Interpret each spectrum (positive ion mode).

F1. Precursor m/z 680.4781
- 108.088 = 4
- 117.090 = 11
- 147.119 = 4
- 157.108 = 7
- 166.127 = 5
- 175.136 = 8
- 251.042 = 5
- 261.198 = 5
- 317.249 = 4
- 319.321 = 4
- 327.080 = 4
- 363.922 = 6
- 364.216 = 6
- 371.231 = 4 [C20H36O4P+]
- 372.732 = 4
- 377.265 = 4
- 383.142 = 6 [C22H24O4P+]
- 439.207 = 10 [C26H32O4P+]
- 440.209 = 8
- 495.268 = 21 [C30H40O4P+]
- 496.263 = 10 [C29H39NO4P+]
- 497.275 = 4
- 551.325 = 40 [C34H48O4P+]
- 552.332 = 10
- 567.488 = 4
- 607.387 = 17 [C38H56O4P+ loss of C4H11N]
- 608.397 = 10
- 615.535 = 5
- 663.451 = 100 [C42H64O4P+ loss of NH3]
- 664.450 = 28 [C41H63NO4P+ loss of CH4]
- 665.456 = 13
- 677.426 = 5
- 677.451 = 5
- 677.505 = 5
- 677.573 = 5
- 678.459 = 8
Call: Tentative composition C42H67NO4P+. Class: Organic phosphoric acids and derivatives. Retention 731 s.

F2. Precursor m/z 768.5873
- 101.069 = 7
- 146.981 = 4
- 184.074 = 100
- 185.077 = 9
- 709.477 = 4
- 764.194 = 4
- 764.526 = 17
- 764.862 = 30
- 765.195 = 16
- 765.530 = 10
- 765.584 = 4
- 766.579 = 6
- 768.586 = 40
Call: Tentative composition C44H83NO7P+. Class: Glycerophospholipids. This scan alone may not settle the call. Retention 744 s.

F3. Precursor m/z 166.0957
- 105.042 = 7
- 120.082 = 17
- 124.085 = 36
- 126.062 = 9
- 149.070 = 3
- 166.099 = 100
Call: Composition C8H12N3O+; not identified further. This scan alone may not settle the call. Retention 739 s.

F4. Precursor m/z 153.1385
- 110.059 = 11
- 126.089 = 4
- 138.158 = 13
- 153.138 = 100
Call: Tentative composition C9H17N2+. This scan alone may not settle the call. Retention 760 s.

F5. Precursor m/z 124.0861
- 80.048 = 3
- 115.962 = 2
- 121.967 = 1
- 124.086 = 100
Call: Composition C6H10N3+; not identified further. This scan alone may not settle the call. Retention 750 s.

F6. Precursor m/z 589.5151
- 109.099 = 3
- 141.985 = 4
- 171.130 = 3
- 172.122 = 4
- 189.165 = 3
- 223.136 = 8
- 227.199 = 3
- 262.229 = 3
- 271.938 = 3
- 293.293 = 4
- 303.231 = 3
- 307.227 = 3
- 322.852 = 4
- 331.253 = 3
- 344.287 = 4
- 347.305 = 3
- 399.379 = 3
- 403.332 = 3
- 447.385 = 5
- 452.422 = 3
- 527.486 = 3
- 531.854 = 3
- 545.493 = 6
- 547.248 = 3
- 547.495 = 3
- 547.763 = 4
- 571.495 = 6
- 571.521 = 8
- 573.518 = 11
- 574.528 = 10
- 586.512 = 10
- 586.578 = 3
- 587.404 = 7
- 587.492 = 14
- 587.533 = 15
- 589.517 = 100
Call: Tentative composition C38H69O4+. This scan alone may not settle the call. Retention 757 s.

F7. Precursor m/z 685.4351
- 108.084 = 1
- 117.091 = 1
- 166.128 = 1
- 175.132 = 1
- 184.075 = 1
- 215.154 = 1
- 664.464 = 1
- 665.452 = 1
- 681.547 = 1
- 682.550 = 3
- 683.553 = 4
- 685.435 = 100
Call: Composition C42H63NaO4P+; not identified further. Another ion of the same compound would help confirm this. Retention 737 s.

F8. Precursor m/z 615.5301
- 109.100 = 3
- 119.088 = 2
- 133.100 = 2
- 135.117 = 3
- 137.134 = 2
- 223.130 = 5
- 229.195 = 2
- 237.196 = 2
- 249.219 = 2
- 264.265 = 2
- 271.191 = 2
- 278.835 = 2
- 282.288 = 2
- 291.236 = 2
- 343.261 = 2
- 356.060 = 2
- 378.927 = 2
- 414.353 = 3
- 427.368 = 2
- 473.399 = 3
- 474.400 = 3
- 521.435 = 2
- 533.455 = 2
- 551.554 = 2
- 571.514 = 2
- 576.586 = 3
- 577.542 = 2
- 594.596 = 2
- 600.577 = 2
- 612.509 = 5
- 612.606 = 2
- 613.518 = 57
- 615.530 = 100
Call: Tentative composition C40H71O4+. This scan alone may not settle the call. Retention 756 s.

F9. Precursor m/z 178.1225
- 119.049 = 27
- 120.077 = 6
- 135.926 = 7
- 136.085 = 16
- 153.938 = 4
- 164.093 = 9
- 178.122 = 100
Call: Composition C11H16NO+; not identified further. This scan alone may not settle the call. Retention 732 s.

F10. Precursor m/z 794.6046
- 86.094 = 4
- 108.085 = 3
- 124.999 = 5 [C2H6O4P+]
- 146.982 = 5
- 184.074 = 100
- 185.077 = 3
- 731.499 = 4
- 732.505 = 4
- 790.575 = 8
- 791.582 = 7
- 794.604 = 23 [precursor]
Call: Tentative composition C46H85NO7P+. Class: Glycerophospholipids. Retention 745 s.

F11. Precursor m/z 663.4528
- 183.819 = 6
- 184.067 = 5
- 203.112 = 5
- 251.044 = 10 [C12H12O4P+]
- 327.081 = 19
- 349.314 = 8
- 350.320 = 7
- 359.019 = 4
- 383.137 = 10 [C22H24O4P+]
- 384.152 = 8
- 385.323 = 6
- 401.991 = 5
- 402.183 = 5
- 423.300 = 4
- 439.206 = 59 [C26H32O4P+]
- 440.202 = 11
- 463.410 = 6
- 495.267 = 55 [C30H40O4P+]
- 496.264 = 12
- 527.486 = 4
- 542.747 = 7
- 551.328 = 57 [C34H48O4P+]
- 552.330 = 8
- 575.314 = 4
- 600.579 = 4
- 607.389 = 30 [C38H56O4P+ loss of C4H8]
- 608.389 = 10
- 609.391 = 8
- 648.630 = 10
- 651.148 = 5
- 659.558 = 10
- 660.501 = 8
- 660.573 = 34
- 661.122 = 7
- 661.537 = 27
- 663.452 = 100 [precursor]
Call: [M+H]+ of C42H63O4P; a weak lead is Tris(2,4-di-tert-butylphenyl)phosphate, CC(C)(C)c1ccc(OP(=O)(Oc2ccc(C(C)(C)C)cc2C(C)(C)C)Oc2ccc(C(C)(C)C)cc2C(C)(C)C)c(C(C)(C)C)c1 or something close to it. Class: Organic phosphoric acids and derivatives. Retention 729 s.
Possible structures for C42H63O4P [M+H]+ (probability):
  0.43 Tris(2,4-di-tert-butylphenyl)phosphate, CC(C)(C)c1ccc(OP(=O)(Oc2ccc(C(C)(C)C)cc2C(C)(C)C)Oc2ccc(C(C)(C)C)cc2C(C)(C)C)c(C(C)(C)C)c1
  0.03 tris(2,6-ditert-butylphenyl) phosphate, CC(C)(C)c1cccc(C(C)(C)C)c1OP(=O)(Oc1c(C(C)(C)C)cccc1C(C)(C)C)Oc1c(C(C)(C)C)cccc1C(C)(C)C
  0.54 something else

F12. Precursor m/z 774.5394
- 110.070 = 6
- 120.961 = 7
- 125.000 = 6 [C2H6O4P+]
- 164.006 = 25
- 184.074 = 100
- 185.080 = 18 [C9H13O4+]
- 186.078 = 5
- 217.155 = 5
- 231.217 = 5
- 267.174 = 13
- 307.299 = 15 [C21H39O+]
- 339.288 = 6 [C21H39O3+]
- 389.305 = 12 [C25H41O3+]
- 390.278 = 7
- 445.277 = 6
- 463.218 = 7
- 495.318 = 5
- 611.491 = 6
- 611.890 = 6
- 633.542 = 7
- 634.517 = 7
- 635.543 = 5 [C43H71O3+]
- 637.563 = 11
- 638.509 = 6
- 731.504 = 37 [C43H72O7P+ loss of C2H5N]
- 732.501 = 12 [C42H71NO7P+ loss of C3H6]
- 733.497 = 5
- 757.229 = 7
- 770.561 = 12
- 770.619 = 14
- 771.544 = 12
- 771.606 = 8
- 772.038 = 8
- 772.475 = 8
- 772.586 = 38
- 774.544 = 95 [precursor]
Call: Tentative composition C45H77NO7P+. Class: Glycerophospholipids. This scan alone may not settle the call. Retention 745 s.

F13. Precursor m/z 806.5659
- 86.095 = 5 [C5H12N+]
- 125.001 = 3
- 128.026 = 3
- 146.981 = 24
- 164.990 = 7
- 184.074 = 100 [C5H15NO4P+]
- 185.079 = 7
- 339.289 = 4
- 601.513 = 12
- 602.519 = 5
- 623.423 = 3
- 623.496 = 27
- 624.499 = 12
- 625.515 = 3
- 747.489 = 21 [C43H72O8P+ loss of C3H9N]
- 748.497 = 9 [C42H71NO8P+ loss of C4H10]
- 749.499 = 5
- 750.505 = 4 [C42H73NO8P+ loss of C4H8]
- 784.668 = 4
- 802.889 = 34
- 803.218 = 37
- 803.557 = 23
- 803.892 = 14
- 804.569 = 13
- 806.567 = 85 [precursor]
Call: Ion C46H81NO8P+, likely [M+H]+ of C46H80NO8P; structure open. Class: Glycerophospholipids. Retention 738 s.

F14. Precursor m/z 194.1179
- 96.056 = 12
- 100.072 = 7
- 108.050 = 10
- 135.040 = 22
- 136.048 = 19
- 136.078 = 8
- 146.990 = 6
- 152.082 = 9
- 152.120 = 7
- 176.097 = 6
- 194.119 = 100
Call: Tentative composition C11H16NO2+. This spectrum alone may not be enough to confirm it. Retention 750 s.

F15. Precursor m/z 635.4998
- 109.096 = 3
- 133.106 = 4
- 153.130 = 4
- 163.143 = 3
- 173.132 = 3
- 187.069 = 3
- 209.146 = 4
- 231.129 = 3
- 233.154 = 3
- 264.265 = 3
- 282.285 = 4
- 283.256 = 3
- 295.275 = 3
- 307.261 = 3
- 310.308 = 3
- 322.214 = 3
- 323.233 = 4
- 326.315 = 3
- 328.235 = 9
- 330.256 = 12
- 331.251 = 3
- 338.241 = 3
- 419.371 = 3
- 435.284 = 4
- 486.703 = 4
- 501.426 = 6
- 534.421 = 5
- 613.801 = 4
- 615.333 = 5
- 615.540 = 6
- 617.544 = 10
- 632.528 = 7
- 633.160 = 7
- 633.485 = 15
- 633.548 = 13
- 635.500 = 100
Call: Tentative composition C40H68NaO4+. This scan alone may not settle the call. Retention 734 s.

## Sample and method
Mass spectrometer: maXis
Study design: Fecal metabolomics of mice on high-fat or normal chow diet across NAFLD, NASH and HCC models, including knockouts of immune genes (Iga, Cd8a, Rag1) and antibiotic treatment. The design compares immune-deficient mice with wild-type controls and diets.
Run type: blank
Method: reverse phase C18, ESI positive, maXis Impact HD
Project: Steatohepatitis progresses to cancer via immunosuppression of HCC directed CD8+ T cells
